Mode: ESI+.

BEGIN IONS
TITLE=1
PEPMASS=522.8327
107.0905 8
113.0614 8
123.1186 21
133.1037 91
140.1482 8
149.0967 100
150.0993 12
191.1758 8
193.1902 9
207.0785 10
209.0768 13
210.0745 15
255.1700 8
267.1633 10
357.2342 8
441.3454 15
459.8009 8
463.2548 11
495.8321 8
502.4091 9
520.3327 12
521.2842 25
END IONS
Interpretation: Low-mass fragments fit 123.1186 C9H15+, 113.0614 C6H9O2+. No confident formula. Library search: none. It comes off at 7.7 min.

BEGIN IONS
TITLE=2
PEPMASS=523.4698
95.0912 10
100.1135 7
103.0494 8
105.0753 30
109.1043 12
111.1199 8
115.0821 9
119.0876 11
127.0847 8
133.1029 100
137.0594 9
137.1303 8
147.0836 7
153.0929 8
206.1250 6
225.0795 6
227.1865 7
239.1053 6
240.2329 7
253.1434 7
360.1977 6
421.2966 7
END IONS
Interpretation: Low-mass fragments fit 103.0494 C3H7N2O2+, 100.1135 C6H14N+. No confident formula. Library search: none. It comes off at 8.1 min.

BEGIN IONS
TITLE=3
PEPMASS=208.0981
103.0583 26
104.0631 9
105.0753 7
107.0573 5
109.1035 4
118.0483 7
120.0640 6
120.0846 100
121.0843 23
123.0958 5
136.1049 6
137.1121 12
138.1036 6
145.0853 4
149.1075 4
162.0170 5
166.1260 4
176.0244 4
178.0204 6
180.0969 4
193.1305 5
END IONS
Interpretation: The ion is C11H14NO3+. A better scan would help confirm this. Some main peaks are unassigned, so the spectrum may be mixed. It comes off at 2.9 min.

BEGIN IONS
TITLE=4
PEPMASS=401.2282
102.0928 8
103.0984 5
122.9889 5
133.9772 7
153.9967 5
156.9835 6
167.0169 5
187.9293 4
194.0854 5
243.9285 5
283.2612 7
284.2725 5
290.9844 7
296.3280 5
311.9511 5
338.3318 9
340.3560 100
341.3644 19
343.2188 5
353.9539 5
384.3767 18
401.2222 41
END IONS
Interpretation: Low-mass fragments fit 103.0984 C3H11N4+, 102.0928 C5H12NO+. No confident formula. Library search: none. It comes off at 6.6 min.

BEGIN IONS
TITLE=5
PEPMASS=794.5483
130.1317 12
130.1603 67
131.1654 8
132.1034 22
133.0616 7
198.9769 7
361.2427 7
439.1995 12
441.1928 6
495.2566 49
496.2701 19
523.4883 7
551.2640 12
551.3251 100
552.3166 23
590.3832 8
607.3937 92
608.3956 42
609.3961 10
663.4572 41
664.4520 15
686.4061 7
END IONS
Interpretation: Low-mass fragments fit 132.1034 C6H14NO2+, 130.1603 C8H20N+. No confident formula. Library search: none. It comes off at 10.3 min.

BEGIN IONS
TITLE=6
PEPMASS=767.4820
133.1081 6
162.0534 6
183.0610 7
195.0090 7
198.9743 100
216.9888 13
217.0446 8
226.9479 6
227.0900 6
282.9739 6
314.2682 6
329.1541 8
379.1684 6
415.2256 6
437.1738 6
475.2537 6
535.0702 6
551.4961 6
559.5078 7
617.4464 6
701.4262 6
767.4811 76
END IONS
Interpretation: Tentative composition C40H73NaO10P+. Some main peaks are unassigned, so the spectrum may be mixed. It comes off at 10.9 min.

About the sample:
Source: Bacillus subtilis
Acquired on: maXis
Study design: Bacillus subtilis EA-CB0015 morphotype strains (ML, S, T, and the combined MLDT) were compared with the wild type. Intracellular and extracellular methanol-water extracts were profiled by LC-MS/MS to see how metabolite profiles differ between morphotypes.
Genotype: morphotype T
Strain: EA-CB0015
Project: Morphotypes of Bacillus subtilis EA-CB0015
